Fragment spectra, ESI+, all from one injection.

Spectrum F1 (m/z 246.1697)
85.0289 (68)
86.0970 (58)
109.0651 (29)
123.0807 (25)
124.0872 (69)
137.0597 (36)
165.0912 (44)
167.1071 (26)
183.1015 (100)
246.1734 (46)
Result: The ion is C12H24NO4+. tR 1.6 min.

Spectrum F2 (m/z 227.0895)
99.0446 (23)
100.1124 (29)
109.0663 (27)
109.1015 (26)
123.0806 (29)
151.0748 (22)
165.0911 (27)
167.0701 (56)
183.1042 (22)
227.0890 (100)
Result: Low-mass fragments fit 99.0446 C5H7O2+. No confident formula. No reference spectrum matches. tR 1.6 min.

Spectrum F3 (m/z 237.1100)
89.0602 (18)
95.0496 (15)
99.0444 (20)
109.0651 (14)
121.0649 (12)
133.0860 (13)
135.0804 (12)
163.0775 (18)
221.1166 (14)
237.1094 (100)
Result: Tentative composition C11H18NaO4+. A better scan would help confirm this. tR 1.6 min.

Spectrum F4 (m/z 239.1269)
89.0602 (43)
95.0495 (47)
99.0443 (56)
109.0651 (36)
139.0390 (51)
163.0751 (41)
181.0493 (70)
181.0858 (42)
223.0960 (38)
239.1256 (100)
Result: Formula candidates: C13H19O4+ (score 0.79, explains 79%). Top candidate: [M+H]+ of C13H18O4. If C13H19O4+: fragment formulas: 223.0960 C12H15O4+, 181.0858 C10H13O3+, 181.0493 C9H9O4+, 163.0751 C10H11O2+, 139.0390 C7H7O3+, 109.0651 C7H9O+, 99.0443 C5H7O2+, 95.0495 C6H7O+, 89.0602 C4H9O2+. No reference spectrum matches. tR 1.6 min.

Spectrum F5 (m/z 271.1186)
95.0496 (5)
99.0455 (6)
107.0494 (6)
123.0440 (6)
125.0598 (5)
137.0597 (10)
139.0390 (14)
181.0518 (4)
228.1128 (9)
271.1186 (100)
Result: Precursor loses HNCO to 228.1128. Low-mass fragments fit 139.0390 C7H7O3+, 125.0598 C7H9O2+, 123.0440 C7H7O2+, 107.0494 C7H7O+, 95.0496 C6H7O+. No confident formula. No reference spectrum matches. tR 1.6 min.

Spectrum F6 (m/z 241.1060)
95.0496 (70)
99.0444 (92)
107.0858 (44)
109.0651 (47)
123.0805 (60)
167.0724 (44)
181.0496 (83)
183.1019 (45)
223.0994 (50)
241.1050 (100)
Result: Precursor loses C5H8O4 to 109.0651, C6H10O4 to 95.0496. Formula candidates: C12H17O5+ (score 0.68, explains 63%). Top candidate: [M+H]+ of C12H16O5. If C12H17O5+: fragments: 183.1019 C10H15O3+, 181.0496 C9H9O4+, 109.0651 C7H9O+, 107.0858 C8H11+, 99.0444 C5H7O2+, 95.0496 C6H7O+. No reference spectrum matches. tR 1.6 min.

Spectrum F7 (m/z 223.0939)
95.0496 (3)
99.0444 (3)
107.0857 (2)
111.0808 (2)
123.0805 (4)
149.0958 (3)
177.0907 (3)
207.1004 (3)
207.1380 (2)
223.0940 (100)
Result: Likely formula C10H16O4 ([M+Na]+, ion C10H16NaO4+). tR 1.6 min.
Peaks:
  223.0940 = C10H16NaO4+ precursor
  149.0958 = C10H13O+ (loss of H3NaO3)
  111.0808 = C7H11O+
  107.0857 = C8H11+
  99.0444 = C5H7O2+
  95.0496 = C6H7O+

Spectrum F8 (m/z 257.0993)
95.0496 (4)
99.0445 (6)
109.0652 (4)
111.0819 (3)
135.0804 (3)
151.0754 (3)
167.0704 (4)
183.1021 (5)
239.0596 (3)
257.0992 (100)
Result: Tentative composition C10H18NaO6+. Another ion of the same compound would help confirm this. tR 1.6 min.

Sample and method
Listed for the study as a whole: Homo sapiens, environmental samples
Acquired on: Orbitrap (Q-Exactive)
Study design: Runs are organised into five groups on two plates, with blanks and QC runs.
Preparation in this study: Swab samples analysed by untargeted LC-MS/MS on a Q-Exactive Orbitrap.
Material: swab
